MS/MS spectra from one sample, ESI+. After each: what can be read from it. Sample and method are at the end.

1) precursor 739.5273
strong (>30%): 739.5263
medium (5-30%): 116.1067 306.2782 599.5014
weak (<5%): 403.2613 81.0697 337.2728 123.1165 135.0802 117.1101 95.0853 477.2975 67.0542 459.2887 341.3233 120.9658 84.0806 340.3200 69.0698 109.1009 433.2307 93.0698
Fragments with one fitting formula: 135.0802 C9H11O+, 123.1165 C9H15+, 116.1067 C6H14NO+, 109.1009 C8H13+, 95.0853 C7H11+, 93.0698 C7H9+, 84.0806 C5H10N+, 81.0697 C6H9+, 69.0698 C5H9+, 67.0542 C5H7+. Ranked ion formulas (unconfirmed): C41H75N2O7S+ 0.13. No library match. RT = 452 s

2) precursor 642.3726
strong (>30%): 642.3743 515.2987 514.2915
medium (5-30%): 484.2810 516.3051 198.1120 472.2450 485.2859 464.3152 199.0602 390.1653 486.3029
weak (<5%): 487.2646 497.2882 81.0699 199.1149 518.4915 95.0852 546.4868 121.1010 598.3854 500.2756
Fragments with one fitting formula: 121.1010 C9H13+, 95.0852 C7H11+, 81.0699 C6H9+. Ranked ion formulas (unconfirmed): C35H52N3O8+ 0.18. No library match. RT = 495 s

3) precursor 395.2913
strong (>30%): 395.2891 [C25H40NaO2+ precursor] 69.0698 [C5H9+] 182.1171
medium (5-30%): 83.0853 [C6H11+] 213.1632 [C16H21+] 57.0700 [C4H9+] 95.0853 [C7H11+] 81.0696 [C6H9+] 225.1631 [C17H21+] 125.1322 [C9H17+] 251.1786 377.3187 109.1010 [C8H13+] 269.1884 [C19H25O+] 147.1163 [C11H15+] 199.1478 [C15H19+] 159.1167 [C12H15+] 161.1319 [C12H17+] 143.0853 [C11H11+] 211.1478 [C16H19+] 107.0854 [C8H11+]
weak (<5%): 311.2367 [C22H31O+ (C3H9NaO lost)]
Ion C25H40NaO2+, likely [M+Na]+ of C25H40O2; structure open. This ion alone may not settle the call. RT = 520 s

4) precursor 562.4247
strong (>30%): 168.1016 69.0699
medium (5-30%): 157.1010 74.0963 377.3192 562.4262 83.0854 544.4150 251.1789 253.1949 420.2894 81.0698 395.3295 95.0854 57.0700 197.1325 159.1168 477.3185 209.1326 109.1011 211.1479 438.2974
Precursor loses H2O to 544.4150. Ranked ion formulas (unconfirmed): C37H56NO3+ 0.89. If C37H56NO3+: main product ions: 544.4150 C37H54NO2+, 420.2894 C28H38NO2+, 395.3295 C28H43O+, 377.3192 C28H41+, 253.1949 C19H25+, 251.1789 C19H23+, 211.1479 C16H19+, 209.1326 C16H17+, 197.1325 C15H17+, 168.1016 C9H14NO2+, 159.1168 C12H15+, 157.1010 C12H13+, 109.1011 C8H13+, 95.0854 C7H11+, 83.0854 C6H11+, 81.0698 C6H9+, 74.0963 C4H12N+, 69.0699 C5H9+, 57.0700 C4H9+. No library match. RT = 568 s

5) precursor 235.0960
strong (>30%): 219.0648 [C12H11O4+ (CH4 lost)] 197.0806 [C10H13O4+ (C3H2 lost)] 193.0493 [C10H9O4+ (C3H6 lost)]
medium (5-30%): 137.0595 [C8H9O2+ (C5H6O2 lost)] 153.0544 [C8H9O3+ (C5H6O lost)] 191.0700 [C11H11O3+ (C2H4O lost)] 196.0966 214.1070 69.0334 [C4H5O+] 163.0751 [C10H11O2+ (C3H4O2 lost)] 109.0648 [C7H9O+] 135.0802 [C9H11O+] 81.0697 [C6H9+] 220.0686 147.0438 [C9H7O2+ (C4H8O2 lost)] 192.0734
weak (<5%): 197.0444 111.0439 [C6H7O2+] 194.0527 165.0542 195.0644 133.0647
Ion C13H15O4+, likely [M+H]+ of C13H14O4; structure open. RT = 654 s

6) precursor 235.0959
strong (>30%): 219.0647 [C12H11O4+ (CH4 lost)] 193.0492 [C10H9O4+ (C3H6 lost)] 197.0804 [C10H13O4+ (C3H2 lost)]
medium (5-30%): 191.0700 [C11H11O3+ (C2H4O lost)] 137.0594 [C8H9O2+ (C5H6O2 lost)] 153.0542 [C8H9O3+ (C5H6O lost)] 214.1069 196.0965 163.0748 [C10H11O2+ (C3H4O2 lost)] 69.0334 [C4H5O+] 81.0697 [C6H9+] 109.0645 [C7H9O+] 135.0804 [C9H11O+] 220.0680 192.0732 147.0436 [C9H7O2+ (C4H8O2 lost)] 111.0440 [C6H7O2+]
weak (<5%): 197.0437 165.0541 57.0336
Ion C13H15O4+, likely [M+H]+ of C13H14O4; structure open. RT = 688 s

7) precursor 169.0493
strong (>30%): 169.0492 [C8H9O4+ precursor]
medium (5-30%): 123.0438 [C7H7O2+ (CH2O2 lost)] 127.9674 79.0541 [C6H7+ (C2H2O4 lost)] 109.0758 151.0388 [C8H7O3+ (H2O lost)] 104.9516 109.0282 [C6H5O2+ (C2H4O2 lost)] 118.9672 95.0490 [C6H7O+ (C2H2O3 lost)] 86.9409 123.0802
weak (<5%): 81.0697 [C6H9+ (C2O4 lost)] 85.0283 [C4H5O2+ (C4H4O2 lost)] 151.0863 107.0490 [C7H7O+ (CH2O3 lost)] 81.0333 [C5H5O+ (C3H4O3 lost)] 109.0647 95.0853 151.0749 141.9829 140.9508
Ion C8H9O4+, likely [M+H]+ of C8H8O4; structure open. RT = 727 s.
Structure candidates for C8H8O4 [M+H]+, most likely first: Norcantharidin, O=C1OC(=O)C2C3CCC(O3)C12 (0.10); something else (0.90)

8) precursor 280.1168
strong (>30%): 81.0697 [C6H9+] 95.0853 [C7H11+] 67.0542 [C5H7+] 179.0697 [C10H11O3+] 109.1009 [C8H13+] 161.0592 [C10H9O2+] 229.9042 208.0966 [C11H14NO3+ (C3H4O2 lost)] 219.0653 [C12H11O4+ (C2H7NO lost)] 149.0229 [C8H5O3+] 133.0645 [C9H9O+] 105.0696 [C8H9+]
medium (5-30%): 257.8983 123.1165 [C9H15+] 217.0855 [C13H13O3+ (CH5NO2 lost)] 234.8828 148.0391 [C8H6NO2+] 176.0702 [C10H10NO2+] 261.0753 107.0852 [C8H11+] 258.0916 243.0644
Tentative composition C14H18NO5+. RT = 736 s.
Structure candidates for C14H17NO5 [M+H]+, most likely first: C=C1C(O)C2(C(=O)N1OC)C(=CCC)C=CC(=O)C2O (0.20); something else (0.80)

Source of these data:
Source: Alternaria
MS platform: Q Exactive
Run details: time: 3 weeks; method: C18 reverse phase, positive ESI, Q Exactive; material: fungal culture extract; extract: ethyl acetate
Data set: Chemical and Genetic Fungal Diversity
